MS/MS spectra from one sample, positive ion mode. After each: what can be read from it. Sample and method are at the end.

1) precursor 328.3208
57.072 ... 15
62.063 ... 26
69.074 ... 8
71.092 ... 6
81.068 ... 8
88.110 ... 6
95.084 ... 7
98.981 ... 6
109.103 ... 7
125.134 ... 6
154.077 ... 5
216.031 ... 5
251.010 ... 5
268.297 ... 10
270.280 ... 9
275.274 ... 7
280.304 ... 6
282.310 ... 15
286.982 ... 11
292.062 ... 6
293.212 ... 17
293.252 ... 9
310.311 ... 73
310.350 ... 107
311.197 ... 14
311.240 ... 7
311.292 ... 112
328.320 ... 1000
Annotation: Tentatively NAE 18:0, CCCCCCCCCCCCCCCCCC(=O)NCCO or a related isomer (C20H41NO2, [M+H]+). tR 3.3 min.

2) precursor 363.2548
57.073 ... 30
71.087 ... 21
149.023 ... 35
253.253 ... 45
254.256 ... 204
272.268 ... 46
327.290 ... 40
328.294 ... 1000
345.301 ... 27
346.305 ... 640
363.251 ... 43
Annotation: Ion formula probably C22H35O4+. Some main peaks are unassigned, so the spectrum may be mixed. tR 3.2 min.

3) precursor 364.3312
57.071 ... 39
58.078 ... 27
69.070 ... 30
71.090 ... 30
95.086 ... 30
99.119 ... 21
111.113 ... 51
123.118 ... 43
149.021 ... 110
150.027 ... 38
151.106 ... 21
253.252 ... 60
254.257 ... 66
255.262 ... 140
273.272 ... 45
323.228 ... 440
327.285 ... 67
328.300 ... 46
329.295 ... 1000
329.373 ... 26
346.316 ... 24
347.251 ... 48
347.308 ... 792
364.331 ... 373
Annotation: Ion formula probably C22H42N3O+. This ion alone may not settle the call. tR 3.2 min.

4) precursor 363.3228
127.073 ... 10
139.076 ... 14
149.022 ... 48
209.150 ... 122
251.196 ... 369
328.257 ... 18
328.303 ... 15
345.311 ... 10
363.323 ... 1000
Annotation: Candidate ion formulas, none certain: C19H43N2O4+ (62% of fragment height). Top candidate: [M+H]+ of C19H42N2O4. Under C19H43N2O4+: peaks explained: 251.196 C11H27N2O4+, 209.150 C8H21N2O4+. tR 3.4 min.

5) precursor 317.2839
107.050 ... 183 "C7H7O+"
121.065 ... 35
135.081 ... 219
149.063 ... 26
149.095 ... 54 "C10H13O+ (C12H24 lost)"
163.111 ... 1000 "C11H15O+ (C11H22 lost)"
177.093 ... 25
191.100 ... 31
191.140 ... 37
300.261 ... 29
317.283 ... 173 "C22H37O+ (precursor)"
Annotation: Ion formula probably C22H37O+. This ion alone may not settle the call. tR 3.2 min.

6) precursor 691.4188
301.141 ... 268 "C16H22NaO4+"
413.267 ... 1000
691.420 ... 367 "C40H60NaO8+ (precursor)"
Annotation: The ion is C40H60NaO8+. This scan alone may not settle the call. tR 3.5 min.

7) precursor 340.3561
55.063 ... 11
59.063 ... 11
71.088 ... 14
88.115 ... 7
102.090 ... 11
102.131 ... 10
282.184 ... 10
282.314 ... 350 "C19H40N+ (C3H6O lost)"
322.187 ... 14
322.311 ... 105
322.349 ... 59
323.254 ... 53
323.294 ... 19
340.356 ... 1000 "C22H46NO+ (precursor)"
Annotation: Ion formula probably C22H46NO+. This scan alone may not settle the call. tR 3.4 min.

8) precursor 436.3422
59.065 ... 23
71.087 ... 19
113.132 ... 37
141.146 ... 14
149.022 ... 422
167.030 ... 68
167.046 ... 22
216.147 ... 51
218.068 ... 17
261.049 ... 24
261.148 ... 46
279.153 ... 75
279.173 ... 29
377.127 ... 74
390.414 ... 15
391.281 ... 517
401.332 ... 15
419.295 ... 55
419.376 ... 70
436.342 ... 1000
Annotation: Ion formula probably C26H46NO4+. This scan alone may not settle the call. tR 3.5 min.

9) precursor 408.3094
81.019 ... 59 "CH5O4+"
130.162 ... 22
149.023 ... 482 "C8H5O3+"
164.103 ... 56
167.031 ... 93
178.119 ... 53
192.130 ... 27
195.124 ... 64 "C11H17NO2+•"
206.148 ... 47
220.164 ... 46
221.174 ... 474 "C11H25O4+ (C13H17N lost)"
222.186 ... 53 "C14H24NO+ (C10H18O3 lost)"
249.169 ... 23
250.177 ... 495
251.046 ... 44
266.175 ... 250 "C15H24NO3+ (C9H18O lost)"
279.161 ... 23
279.174 ... 23
294.169 ... 42 "C16H24NO4+ (C8H18 lost)"
314.350 ... 35
362.296 ... 38
362.305 ... 89 "C23H40NO2+ (CH2O2 lost)"
390.365 ... 39
391.281 ... 433
391.334 ... 143
391.351 ... 82
406.288 ... 109
408.310 ... 1000 "C24H42NO4+ (precursor)"
Annotation: Ion formula probably C24H42NO4+. This scan alone may not settle the call. tR 3.0 min.

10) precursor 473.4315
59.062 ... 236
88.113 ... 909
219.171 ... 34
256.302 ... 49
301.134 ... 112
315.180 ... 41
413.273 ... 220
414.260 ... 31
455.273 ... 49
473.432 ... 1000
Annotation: Small ions: 88.113 C5H14N+. Candidate ion formulas, none certain: C27H57N2O4+ (32% of fragment height). tR 3.0 min.

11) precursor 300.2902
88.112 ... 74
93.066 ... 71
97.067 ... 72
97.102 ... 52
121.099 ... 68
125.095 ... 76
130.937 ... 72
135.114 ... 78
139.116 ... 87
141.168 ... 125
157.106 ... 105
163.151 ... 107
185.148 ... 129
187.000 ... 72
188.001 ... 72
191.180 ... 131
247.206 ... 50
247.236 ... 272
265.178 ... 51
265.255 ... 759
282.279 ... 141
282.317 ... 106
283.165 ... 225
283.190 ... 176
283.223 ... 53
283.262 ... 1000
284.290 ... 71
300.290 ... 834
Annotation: The ion is C18H38NO2+. tR 3.4 min.

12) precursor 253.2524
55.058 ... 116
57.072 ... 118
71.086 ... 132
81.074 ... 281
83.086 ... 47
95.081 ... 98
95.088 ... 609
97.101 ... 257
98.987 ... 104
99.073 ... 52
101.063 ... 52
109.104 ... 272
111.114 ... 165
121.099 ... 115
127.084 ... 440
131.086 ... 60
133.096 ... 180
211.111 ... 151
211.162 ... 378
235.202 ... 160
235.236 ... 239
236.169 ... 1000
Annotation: Ion formula probably C17H33O+. This scan alone may not settle the call. tR 3.2 min.

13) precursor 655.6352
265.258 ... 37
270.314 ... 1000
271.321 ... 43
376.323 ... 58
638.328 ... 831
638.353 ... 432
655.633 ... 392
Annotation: Ion formula probably C40H83N2O4+. This ion alone may not settle the call. tR 3.4 min.

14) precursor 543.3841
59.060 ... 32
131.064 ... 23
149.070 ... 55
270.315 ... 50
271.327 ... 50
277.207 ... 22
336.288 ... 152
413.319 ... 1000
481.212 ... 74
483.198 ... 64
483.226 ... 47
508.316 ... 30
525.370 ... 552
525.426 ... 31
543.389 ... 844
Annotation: Neutral losses: H2O to 525.370. Candidate ion formulas, none certain: C29H55N2O5S+ (69% of fragment height). tR 3.3 min.

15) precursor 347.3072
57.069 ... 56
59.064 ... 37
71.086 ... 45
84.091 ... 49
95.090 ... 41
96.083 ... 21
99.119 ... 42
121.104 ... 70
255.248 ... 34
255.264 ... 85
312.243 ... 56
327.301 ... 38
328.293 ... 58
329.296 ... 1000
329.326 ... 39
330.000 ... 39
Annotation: Ion formula probably C20H41O4+. What was isolated is the M+2 isotope of that ion. tR 3.2 min.

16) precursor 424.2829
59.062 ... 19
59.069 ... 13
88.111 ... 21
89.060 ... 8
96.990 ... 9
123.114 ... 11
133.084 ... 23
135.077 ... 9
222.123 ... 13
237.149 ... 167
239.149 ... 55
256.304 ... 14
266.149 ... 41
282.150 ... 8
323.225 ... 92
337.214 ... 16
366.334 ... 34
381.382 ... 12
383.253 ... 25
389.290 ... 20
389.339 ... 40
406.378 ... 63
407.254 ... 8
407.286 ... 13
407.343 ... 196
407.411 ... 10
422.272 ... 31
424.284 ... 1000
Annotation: Ion formula probably C27H38NO3+. This scan alone may not settle the call. tR 3.1 min.

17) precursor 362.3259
57.072 ... 39
71.087 ... 35
81.070 ... 22
85.102 ... 26
95.086 ... 39
109.102 ... 28
123.117 ... 22
253.253 ... 276 "C17H33O+ (C3H11NO3 lost)"
271.264 ... 72 "C17H35O2+ (C3H9NO2 lost)"
327.290 ... 1000 "C20H39O3+ (H2O + NH3 lost)"
345.301 ... 574 "C20H41O4+ (NH3 lost)"
362.327 ... 178 "C20H44NO4+ (precursor)"
Annotation: Probably MG 17:0, C20H40O4, as [M+NH4]+. tR 3.2 min.

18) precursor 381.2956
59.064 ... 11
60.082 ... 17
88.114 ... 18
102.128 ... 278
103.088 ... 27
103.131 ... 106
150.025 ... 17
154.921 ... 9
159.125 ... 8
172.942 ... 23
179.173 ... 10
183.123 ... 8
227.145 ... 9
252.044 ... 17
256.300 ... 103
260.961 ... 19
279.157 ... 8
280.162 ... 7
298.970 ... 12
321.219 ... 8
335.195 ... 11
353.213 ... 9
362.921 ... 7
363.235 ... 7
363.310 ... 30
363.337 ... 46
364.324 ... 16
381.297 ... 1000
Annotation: Small ions: 102.128 C6H16N+, 60.082 C3H10N+. tR 3.0 min.

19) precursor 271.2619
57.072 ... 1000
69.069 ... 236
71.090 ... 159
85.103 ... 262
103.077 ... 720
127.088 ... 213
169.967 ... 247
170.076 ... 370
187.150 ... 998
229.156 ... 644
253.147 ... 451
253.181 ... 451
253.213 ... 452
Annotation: Ion formula probably C17H35O2+. This scan alone may not settle the call. tR 3.2 min.

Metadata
Sample origin: Mus musculus
Study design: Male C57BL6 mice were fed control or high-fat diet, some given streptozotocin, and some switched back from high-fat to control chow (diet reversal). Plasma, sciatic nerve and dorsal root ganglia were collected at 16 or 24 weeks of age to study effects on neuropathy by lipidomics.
This injection: treatment: high-fat diet plus streptozotocin, diet reversed to control; time: 24 weeks of age; strain: C57BL/6; material: dorsal root ganglia
Study: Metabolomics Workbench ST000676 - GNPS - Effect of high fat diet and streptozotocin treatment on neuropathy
